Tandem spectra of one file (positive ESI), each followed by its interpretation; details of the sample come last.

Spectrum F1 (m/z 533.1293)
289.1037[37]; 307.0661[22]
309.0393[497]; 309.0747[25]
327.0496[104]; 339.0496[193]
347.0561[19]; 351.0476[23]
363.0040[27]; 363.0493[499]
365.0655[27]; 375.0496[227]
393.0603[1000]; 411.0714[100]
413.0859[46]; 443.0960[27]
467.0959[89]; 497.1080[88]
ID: Ion formula probably C25H25O13+. This scan alone may not settle the call. Much of the strong signal is not assigned to this ion. Retention 5.1 min.

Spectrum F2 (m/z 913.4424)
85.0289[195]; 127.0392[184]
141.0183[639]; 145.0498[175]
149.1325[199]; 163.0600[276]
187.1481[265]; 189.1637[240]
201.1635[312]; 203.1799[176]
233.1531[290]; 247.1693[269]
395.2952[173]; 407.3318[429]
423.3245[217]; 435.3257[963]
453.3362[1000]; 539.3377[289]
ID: Ion C45H69O19+, likely [M+H]+ of C45H68O19; structure open. Retention 5.7 min.
Peak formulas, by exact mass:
- 539.3377 C33H47O6+
- 453.3362 C30H45O3+
- 435.3257 C30H43O2+
- 423.3245 C29H43O2+
- 407.3318 C29H43O+
- 395.2952 C27H39O2+
- 247.1693 C16H23O2+
- 233.1531 C15H21O2+
- 203.1799 C15H23+
- 201.1635 C15H21+
- 189.1637 C14H21+
- 187.1481 C14H19+
- 163.0600 C6H11O5+
- 149.1325 C11H17+
- 145.0498 C6H9O4+
- 141.0183 C6H5O4+
- 127.0392 C6H7O3+
- 85.0289 C4H5O2+

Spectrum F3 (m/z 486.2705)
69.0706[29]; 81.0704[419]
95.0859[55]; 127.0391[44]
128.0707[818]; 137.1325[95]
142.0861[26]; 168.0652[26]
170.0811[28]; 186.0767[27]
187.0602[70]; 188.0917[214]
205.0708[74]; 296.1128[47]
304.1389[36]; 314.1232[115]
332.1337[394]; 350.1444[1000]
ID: Formula candidates: C24H40NO9+ (score 0.46, explains 100%). Small ions: 137.1325 C10H17+, 95.0859 C7H11+, 81.0704 C6H9+. Retention 5.3 min.

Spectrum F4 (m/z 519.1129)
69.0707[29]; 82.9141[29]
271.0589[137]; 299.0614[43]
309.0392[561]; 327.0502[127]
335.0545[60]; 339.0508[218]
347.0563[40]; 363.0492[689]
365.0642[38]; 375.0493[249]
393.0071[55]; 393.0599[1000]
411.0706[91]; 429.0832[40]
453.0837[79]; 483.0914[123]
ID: Ion formula probably C24H23O13+. Retention 5.0 min.
Peak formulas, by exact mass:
- 483.0914 C24H19O11+ (2 H2O lost)
- 453.0837 C23H17O10+ (CH6O3 lost)
- 411.0706 C21H15O9+ (C3H8O4 lost)
- 393.0599 C21H13O8+ (C3H10O5 lost)
- 393.0071 C16H9O12+ (C8H14O lost)
- 375.0493 C21H11O7+ (C3H12O6 lost)
- 339.0508 C18H11O7+ (C6H12O6 lost)
- 335.0545 C19H11O6+ (C5H12O7 lost)
- 327.0502 C17H11O7+ (C7H12O6 lost)
- 309.0392 C17H9O6+
- 299.0614 C9H15O11+
- 271.0589 C15H11O5+

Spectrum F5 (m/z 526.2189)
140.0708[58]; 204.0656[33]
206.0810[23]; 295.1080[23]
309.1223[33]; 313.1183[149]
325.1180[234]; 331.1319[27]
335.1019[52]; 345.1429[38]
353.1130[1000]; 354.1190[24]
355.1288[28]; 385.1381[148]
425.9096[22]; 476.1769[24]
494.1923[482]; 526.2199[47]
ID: Ion formula probably C27H32N3O8+. Retention 4.9 min.
Peak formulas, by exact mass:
- 526.2199 C27H32N3O8+ (precursor)
- 494.1923 C26H28N3O7+ (CH4O lost)
- 385.1381 C20H21N2O6+ (C7H11NO2 lost)
- 353.1130 C19H17N2O5+ (C8H15NO3 lost)
- 335.1019 C19H15N2O4+ (C8H17NO4 lost)
- 325.1180 C18H17N2O4+
- 313.1183 C17H17N2O4+
- 140.0708 C7H10NO2+

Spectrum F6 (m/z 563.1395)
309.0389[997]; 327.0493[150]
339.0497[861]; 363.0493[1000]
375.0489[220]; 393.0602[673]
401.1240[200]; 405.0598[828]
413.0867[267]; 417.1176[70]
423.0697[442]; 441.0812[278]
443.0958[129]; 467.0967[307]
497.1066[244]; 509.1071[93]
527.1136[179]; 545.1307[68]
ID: Ion formula probably C26H27O14+. Retention 4.8 min.
Peak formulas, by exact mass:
- 545.1307 C26H25O13+ (H2O lost)
- 509.1071 C26H21O11+ (3 H2O lost)
- 497.1066 C25H21O11+ (CH6O3 lost)
- 467.0967 C24H19O10+ (C2H8O4 lost)
- 443.0958 C22H19O10+ (C4H8O4 lost)
- 441.0812 C22H17O10+ (C4H10O4 lost)
- 417.1176 C21H21O9+ (C5H6O5 lost)
- 413.0867 C21H17O9+ (C5H10O5 lost)
- 401.1240 C21H21O8+ (C5H6O6 lost)
- 339.0497 C18H11O7+
- 327.0493 C17H11O7+
- 309.0389 C17H9O6+

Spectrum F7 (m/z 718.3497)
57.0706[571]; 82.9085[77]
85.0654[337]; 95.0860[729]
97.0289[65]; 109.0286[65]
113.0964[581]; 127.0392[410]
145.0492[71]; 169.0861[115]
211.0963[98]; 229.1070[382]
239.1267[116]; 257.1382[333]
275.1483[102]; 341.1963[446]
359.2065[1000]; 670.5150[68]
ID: Formula candidates: C30H56NO18+ (score 0.19, explains 92%). Small ions: 97.0289 C5H5O2+, 95.0860 C7H11+, 85.0654 C5H9O+, 57.0706 C4H9+. Retention 5.7 min.

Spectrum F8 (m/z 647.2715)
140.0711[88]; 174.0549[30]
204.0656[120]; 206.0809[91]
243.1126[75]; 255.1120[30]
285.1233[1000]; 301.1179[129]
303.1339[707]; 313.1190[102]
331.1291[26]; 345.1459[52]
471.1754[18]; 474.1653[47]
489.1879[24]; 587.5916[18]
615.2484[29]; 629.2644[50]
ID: Formula candidates: C34H39N4O9+ (score 0.13, explains 93%). Small ions: 140.0711 C7H10NO2+. Retention 4.9 min.

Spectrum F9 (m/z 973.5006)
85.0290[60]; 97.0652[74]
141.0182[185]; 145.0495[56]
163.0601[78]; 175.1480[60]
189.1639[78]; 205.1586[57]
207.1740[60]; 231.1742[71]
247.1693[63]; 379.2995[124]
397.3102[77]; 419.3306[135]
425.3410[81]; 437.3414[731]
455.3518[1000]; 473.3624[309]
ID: Tentatively CC1(C)CCC2(C(=O)OC3OC(CO)C(O)C(O)C3O)CCC3(C)C(=CCC4C5(C)CCC(OC6OC(C(=O)O)C(O)C(O)C6OC6OC(CO)C(O)C(O)C6O)C(C)(CO)C5CCC43C)C2C1 or a related isomer (C48H76O20, [M+H]+). Retention 5.1 min.
Peak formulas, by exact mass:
- 473.3624 C30H49O4+
- 455.3518 C30H47O3+
- 437.3414 C30H45O2+
- 425.3410 C29H45O2+
- 419.3306 C30H43O+
- 397.3102 C27H41O2+
- 379.2995 C27H39O+
- 247.1693 C16H23O2+
- 231.1742 C16H23O+
- 207.1740 C14H23O+
- 205.1586 C14H21O+
- 189.1639 C14H21+
- 175.1480 C13H19+
- 163.0601 C6H11O5+
- 145.0495 C6H9O4+
- 141.0182 C6H5O4+
- 97.0652 C6H9O+
- 85.0290 C4H5O2+

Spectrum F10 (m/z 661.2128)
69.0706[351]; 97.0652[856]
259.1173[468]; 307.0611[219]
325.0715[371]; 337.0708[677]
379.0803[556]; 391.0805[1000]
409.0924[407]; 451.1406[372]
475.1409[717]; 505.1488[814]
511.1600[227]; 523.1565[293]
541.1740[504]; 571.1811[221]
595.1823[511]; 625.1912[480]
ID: Ion formula probably C32H37O15+. Retention 5.0 min.
Peak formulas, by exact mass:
- 625.1912 C32H33O13+ (2 H2O lost)
- 595.1823 C31H31O12+ (CH6O3 lost)
- 571.1811 C29H31O12+ (C3H6O3 lost)
- 541.1740 C28H29O11+ (C4H8O4 lost)
- 511.1600 C27H27O10+ (C5H10O5 lost)
- 451.1406 C25H23O8+
- 409.0924 C22H17O8+
- 391.0805 C22H15O7+
- 379.0803 C21H15O7+
- 337.0708 C19H13O6+
- 325.0715 C18H13O6+
- 307.0611 C18H11O5+
- 259.1173 C12H19O6+
- 97.0652 C6H9O+
- 69.0706 C5H9+

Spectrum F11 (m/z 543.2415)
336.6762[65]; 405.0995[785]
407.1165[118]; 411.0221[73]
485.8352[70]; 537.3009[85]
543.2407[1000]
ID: Ion formula probably C24H40NaO12+. Retention 5.8 min.
Peak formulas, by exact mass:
- 543.2407 C24H40NaO12+ (precursor)
- 405.0995 C14H22NaO12+ (C10H18 lost)

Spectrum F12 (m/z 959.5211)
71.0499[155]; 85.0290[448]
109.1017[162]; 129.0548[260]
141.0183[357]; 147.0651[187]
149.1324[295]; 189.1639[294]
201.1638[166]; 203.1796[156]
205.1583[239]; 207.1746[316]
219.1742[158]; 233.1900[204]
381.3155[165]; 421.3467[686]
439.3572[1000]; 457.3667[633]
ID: Tentatively soyasaponin A3, CC1OC(OC2C(OC3C(OC4CCC5(C)C(CCC6(C)C5CC=C5C7CC(C)(C)C(O)C(O)C7(C)CCC56C)C4(C)CO)OC(C(=O)O)C(O)C3O)OC(CO)C(O)C2O)C(O)C(O)C1O or a related isomer (C48H78O19, [M+H]+). Retention 5.7 min.
Chance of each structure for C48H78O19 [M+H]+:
- CC1OC(OC2C(OC3C(OC4CCC5(C)C(CCC6(C)C5CC=C5C7CC(C)(CO)CC(O)C7(C)CCC56C)C4(C)CO)OC(C(=O)O)C(O)C3O)OC(CO)C(O)C2O)C(O)C(O)C1O, p=0.20
- soyasaponin A3, CC1OC(OC2C(OC3C(OC4CCC5(C)C(CCC6(C)C5CC=C5C7CC(C)(C)C(O)C(O)C7(C)CCC56C)C4(C)CO)OC(C(=O)O)C(O)C3O)OC(CO)C(O)C2O)C(O)C(O)C1O, p=0.10
- not listed, p=0.70
Peak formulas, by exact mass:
- 457.3667 C30H49O3+
- 439.3572 C30H47O2+
- 421.3467 C30H45O+
- 381.3155 C27H41O+
- 233.1900 C16H25O+
- 219.1742 C15H23O+
- 207.1746 C14H23O+
- 205.1583 C14H21O+
- 203.1796 C15H23+
- 201.1638 C15H21+
- 189.1639 C14H21+
- 149.1324 C11H17+
- 147.0651 C6H11O4+
- 141.0183 C6H5O4+
- 129.0548 C6H9O3+
- 109.1017 C8H13+
- 85.0290 C4H5O2+
- 71.0499 C4H7O+

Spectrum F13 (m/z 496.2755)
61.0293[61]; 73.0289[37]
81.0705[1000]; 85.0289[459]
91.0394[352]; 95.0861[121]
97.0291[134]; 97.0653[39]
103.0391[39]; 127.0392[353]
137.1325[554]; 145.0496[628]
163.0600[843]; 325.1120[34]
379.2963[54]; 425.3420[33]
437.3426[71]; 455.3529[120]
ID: Tentatively Jasminoside N, CC(C)=CCCC(C)=CCOC1OC(COC2OC(CO)C(O)C(O)C2O)C(O)C(O)C1O or a related isomer (C22H38O11, [M+NH4]+). Retention 5.0 min.
Chance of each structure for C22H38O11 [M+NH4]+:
- Jasminoside N, CC(C)=CCCC(C)=CCOC1OC(COC2OC(CO)C(O)C(O)C2O)C(O)C(O)C1O, p=0.12
- C=CC(C)(CCC=C(C)C)OC1OC(CO)C(OC2OC(CO)C(O)C(O)C2O)C(O)C1O, p=0.09
- CC(C)=CCCC(C)=CCOC1OC(CO)C(OC2OC(CO)C(O)C(O)C2O)C(O)C1O, p=0.06
- C=CC(C)(CCC=C(C)C)OC1OC(COC2OC(CO)C(O)C(O)C2O)C(O)C(O)C1O (in silico), p=0.03
- not listed, p=0.70
Peak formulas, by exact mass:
- 163.0600 C6H11O5+
- 145.0496 C6H9O4+
- 137.1325 C10H17+
- 127.0392 C6H7O3+
- 97.0291 C5H5O2+
- 95.0861 C7H11+
- 91.0394 C3H7O3+
- 85.0289 C4H5O2+
- 81.0705 C6H9+
- 61.0293 C2H5O2+

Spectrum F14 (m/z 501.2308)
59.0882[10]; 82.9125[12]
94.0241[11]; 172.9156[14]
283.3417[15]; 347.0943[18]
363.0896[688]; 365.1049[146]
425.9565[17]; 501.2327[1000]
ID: Ion formula probably C22H38NaO11+. Likely class: Fatty Acyls. Retention 5.4 min.
Peak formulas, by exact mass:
- 501.2327 C22H38NaO11+ (precursor)
- 365.1049 C12H22NaO11+ (C10H16 lost)
- 363.0896 C12H20NaO11+ (C10H18 lost)

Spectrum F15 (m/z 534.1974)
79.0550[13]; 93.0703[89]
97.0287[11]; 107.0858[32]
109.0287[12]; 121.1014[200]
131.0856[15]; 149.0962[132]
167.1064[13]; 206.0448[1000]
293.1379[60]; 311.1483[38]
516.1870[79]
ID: Ion formula probably C26H32NO11+. Retention 4.9 min.
Peak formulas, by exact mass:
- 516.1870 C26H30NO10+ (H2O lost)
- 293.1379 C16H21O5+
- 206.0448 C10H8NO4+
- 149.0962 C10H13O+
- 121.1014 C9H13+
- 93.0703 C7H9+

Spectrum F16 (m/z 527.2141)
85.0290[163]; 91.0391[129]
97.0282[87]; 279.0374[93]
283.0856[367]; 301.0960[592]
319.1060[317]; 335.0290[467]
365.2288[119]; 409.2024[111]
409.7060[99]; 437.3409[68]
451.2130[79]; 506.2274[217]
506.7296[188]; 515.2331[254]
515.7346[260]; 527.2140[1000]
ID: Small ions: 91.0391 C3H7O3+, 85.0290 C4H5O2+. Retention 5.1 min.

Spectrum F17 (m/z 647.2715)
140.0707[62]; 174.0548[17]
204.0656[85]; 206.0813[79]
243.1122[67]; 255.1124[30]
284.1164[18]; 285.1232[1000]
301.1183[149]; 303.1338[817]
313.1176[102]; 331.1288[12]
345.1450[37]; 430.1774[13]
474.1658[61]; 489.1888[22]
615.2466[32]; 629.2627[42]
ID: Formula candidates: C34H39N4O9+ (score 0.11, explains 100%). Retention 5.4 min.

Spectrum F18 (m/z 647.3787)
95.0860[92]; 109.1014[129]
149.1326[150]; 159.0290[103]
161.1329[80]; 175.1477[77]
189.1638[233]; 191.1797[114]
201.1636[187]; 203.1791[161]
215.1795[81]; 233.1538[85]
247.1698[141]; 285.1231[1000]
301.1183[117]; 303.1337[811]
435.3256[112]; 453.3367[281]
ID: Ion formula probably C36H55O10+. Much of the strong signal is not assigned to this ion. Retention 5.6 min.

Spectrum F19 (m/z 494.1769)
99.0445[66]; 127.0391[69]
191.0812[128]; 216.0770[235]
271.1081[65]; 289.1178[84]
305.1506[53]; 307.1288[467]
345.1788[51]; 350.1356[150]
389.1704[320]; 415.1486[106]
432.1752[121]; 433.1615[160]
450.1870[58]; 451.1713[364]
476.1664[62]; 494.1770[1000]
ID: Formula candidates: C22H28N3O10+ (score 0.35, explains 100%). Neutral losses: H2O to 476.1664, HNCO to 451.1713, CO2 to 450.1870. Small ions: 99.0445 C5H7O2+. Retention 5.1 min.

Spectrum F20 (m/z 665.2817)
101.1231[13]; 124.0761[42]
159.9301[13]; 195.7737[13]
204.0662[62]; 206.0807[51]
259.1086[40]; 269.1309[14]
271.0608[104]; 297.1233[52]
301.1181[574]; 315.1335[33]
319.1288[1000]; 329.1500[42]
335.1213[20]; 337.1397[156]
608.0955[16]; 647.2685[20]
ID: Composition C34H41N4O10+; not identified further. Likely class: Tetrapyrroles and derivatives. This scan alone may not settle the call. Retention 4.9 min.
Peak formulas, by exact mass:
- 337.1397 C16H21N2O6+
- 329.1500 C18H21N2O4+
- 319.1288 C16H19N2O5+
- 301.1181 C16H17N2O4+
- 297.1233 C17H17N2O3+
- 259.1086 C14H15N2O3+
- 206.0807 C11H12NO3+
- 204.0662 C11H10NO3+
- 124.0761 C7H10NO+

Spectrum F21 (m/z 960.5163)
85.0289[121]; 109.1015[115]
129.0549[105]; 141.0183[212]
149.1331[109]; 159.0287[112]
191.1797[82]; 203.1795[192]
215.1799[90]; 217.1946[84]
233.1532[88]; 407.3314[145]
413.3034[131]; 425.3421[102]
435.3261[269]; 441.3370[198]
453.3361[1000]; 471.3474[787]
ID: Ion C47H78NO19+, likely [M+NH4]+ of C47H74O19; structure open. This scan alone may not settle the call. Retention 5.6 min.
Chance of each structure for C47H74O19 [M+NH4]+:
- CC1(C)C=C2C3CCC4C5(C)CCC(OC6OC(C(=O)O)C(O)C(OC7OCC(O)C(O)C7O)C6OC6OC(CO)C(O)C(O)C6O)C(C)(C)C5CCC4(C)C3(C)CCC2(C(=O)O)C(O)C1, p=0.12
- CC1(C)CCC2(C(=O)O)C(O)CC3(C)C(=CCC4C5(C)CCC(OC6OC(C(=O)O)C(O)C(OC7OCC(O)C(O)C7O)C6OC6OC(CO)C(O)C(O)C6O)C(C)(C)C5CCC43C)C2C1 (in silico), p=0.06
- CC1(C)CCC2(C(=O)OC3OC(CO)C(O)C(O)C3O)C(O)CC3(C)C(=CCC4C5(C)CCC(OC6OC(C(=O)O)C(OC7OCC(O)C(O)C7O)C(O)C6O)C(C)(C)C5CCC43C)C2C1, p=0.06
- CC1(C)CCC2(C(=O)O)CCC3(C)C(=CCC4C5(C)CCC(OC6OC(C(=O)O)C(O)C(O)C6OC6OC(CO)C(O)C(O)C6OC6OCC(O)C(O)C6O)C(C)(CO)C5CCC43C)C2C1, p=0.03
- not listed, p=0.73
Peak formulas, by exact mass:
- 471.3474 C30H47O4+
- 453.3361 C30H45O3+
- 441.3370 C29H45O3+
- 435.3261 C30H43O2+
- 425.3421 C29H45O2+
- 413.3034 C27H41O3+
- 407.3314 C29H43O+
- 233.1532 C15H21O2+
- 217.1946 C16H25+
- 215.1799 C16H23+
- 203.1795 C15H23+
- 191.1797 C14H23+
- 159.0287 C6H7O5+
- 149.1331 C11H17+
- 141.0183 C6H5O4+
- 129.0549 C6H9O3+
- 109.1015 C8H13+
- 85.0289 C4H5O2+

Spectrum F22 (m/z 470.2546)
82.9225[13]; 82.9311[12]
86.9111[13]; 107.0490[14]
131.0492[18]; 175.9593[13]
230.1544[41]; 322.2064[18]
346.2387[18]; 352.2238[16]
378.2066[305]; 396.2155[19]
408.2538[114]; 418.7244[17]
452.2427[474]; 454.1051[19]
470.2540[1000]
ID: Formula candidates: C27H36NO6+ (score 0.90, explains 74%). If C27H36NO6+: peaks explained: 452.2427 C27H34NO5+, 408.2538 C26H34NO3+, 396.2155 C24H30NO4+, 378.2066 C24H28NO3+, 230.1544 C15H20NO+. Neutral losses: H2O to 452.2427. Retention 5.5 min.

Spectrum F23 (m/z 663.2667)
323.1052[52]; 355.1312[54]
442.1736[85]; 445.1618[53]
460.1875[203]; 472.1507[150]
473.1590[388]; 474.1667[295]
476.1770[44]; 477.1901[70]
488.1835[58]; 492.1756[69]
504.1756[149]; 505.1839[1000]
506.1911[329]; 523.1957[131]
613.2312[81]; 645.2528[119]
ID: Ion formula probably C34H39N4O10+. Retention 5.3 min.
Peak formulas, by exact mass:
- 645.2528 C34H37N4O9+ (H2O lost)
- 613.2312 C33H33N4O8+ (CH6O2 lost)
- 523.1957 C29H31O9+ (C5H8N4O lost)
- 506.1911 C27H28N3O7+ (C7H11NO3 lost)
- 504.1756 C27H26N3O7+ (C7H13NO3 lost)
- 492.1756 C26H26N3O7+ (C8H13NO3 lost)
- 474.1667 C26H24N3O6+ (C8H15NO4 lost)
- 472.1507 C26H22N3O6+ (C8H17NO4 lost)
- 460.1875 C26H26N3O5+
- 445.1618 C22H25N2O8+

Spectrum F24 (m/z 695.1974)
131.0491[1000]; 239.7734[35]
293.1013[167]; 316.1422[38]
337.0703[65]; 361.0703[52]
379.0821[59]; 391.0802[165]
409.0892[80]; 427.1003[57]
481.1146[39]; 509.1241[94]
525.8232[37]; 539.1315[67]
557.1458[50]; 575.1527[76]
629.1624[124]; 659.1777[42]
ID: Ion C35H35O15+, likely [M+H]+ of C35H34O15; structure open. Retention 5.3 min.
Chance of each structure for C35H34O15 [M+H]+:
- O=C(C=Cc1ccccc1)OC1C(c2c(O)c(C3OCC(O)C(O)C3O)c(O)c3c(=O)cc(-c4ccc(O)cc4)oc23)OC(CO)C(O)C1O (in silico), p=0.08
- O=C(C=Cc1ccccc1)OC1C(c2c(O)c(C3OCC(O)C(O)C3O)c3oc(-c4ccc(O)cc4)cc(=O)c3c2O)OC(CO)C(O)C1O (in silico), p=0.07
- not listed, p=0.85
Peak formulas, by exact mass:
- 659.1777 C35H31O13+ (2 H2O lost)
- 629.1624 C34H29O12+ (CH6O3 lost)
- 575.1527 C31H27O11+ (C4H8O4 lost)
- 557.1458 C31H25O10+ (C4H10O5 lost)
- 427.1003 C22H19O9+
- 391.0802 C22H15O7+
- 379.0821 C21H15O7+
- 361.0703 C21H13O6+
- 337.0703 C19H13O6+
- 293.1013 C15H17O6+
- 131.0491 C9H7O+

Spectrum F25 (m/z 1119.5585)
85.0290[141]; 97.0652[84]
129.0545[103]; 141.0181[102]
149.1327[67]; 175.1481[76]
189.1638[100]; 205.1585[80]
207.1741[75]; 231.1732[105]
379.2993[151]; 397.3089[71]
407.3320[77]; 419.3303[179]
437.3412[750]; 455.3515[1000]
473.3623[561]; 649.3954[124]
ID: Tentatively CC1OC(OC2C(OC3C(OC4CCC5(C)C(CCC6(C)C5CC=C5C7CC(C)(COC8OC(CO)C(O)C(O)C8O)CC(=O)C7(C)CCC56C)C4(C)CO)OC(C(=O)O)C(O)C3O)OC(CO)C(O)C2O)C(O)C(O)C1O or a related isomer (C54H86O24, [M+H]+). Retention 5.0 min.
Chance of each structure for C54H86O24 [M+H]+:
- CC1OC(OC2C(OC3C(OC4CCC5(C)C(CCC6(C)C5CC=C5C7CC(C)(COC8OC(CO)C(O)C(O)C8O)CC(=O)C7(C)CCC56C)C4(C)CO)OC(C(=O)O)C(O)C3O)OC(CO)C(O)C2O)C(O)C(O)C1O, p=0.11
- not listed, p=0.89
Peak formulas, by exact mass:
- 649.3954 C36H57O10+
- 473.3623 C30H49O4+
- 455.3515 C30H47O3+
- 437.3412 C30H45O2+
- 419.3303 C30H43O+
- 407.3320 C29H43O+
- 397.3089 C27H41O2+
- 379.2993 C27H39O+
- 231.1732 C16H23O+
- 207.1741 C14H23O+
- 205.1585 C14H21O+
- 189.1638 C14H21+
- 175.1481 C13H19+
- 149.1327 C11H17+
- 141.0181 C6H5O4+
- 129.0545 C6H9O3+
- 97.0652 C6H9O+
- 85.0290 C4H5O2+

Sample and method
Source: Amphicarpaea bracteata
Acquired on: Orbitrap Fusion
Run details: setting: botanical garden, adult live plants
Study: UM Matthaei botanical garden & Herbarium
Keywords: Plant peptides
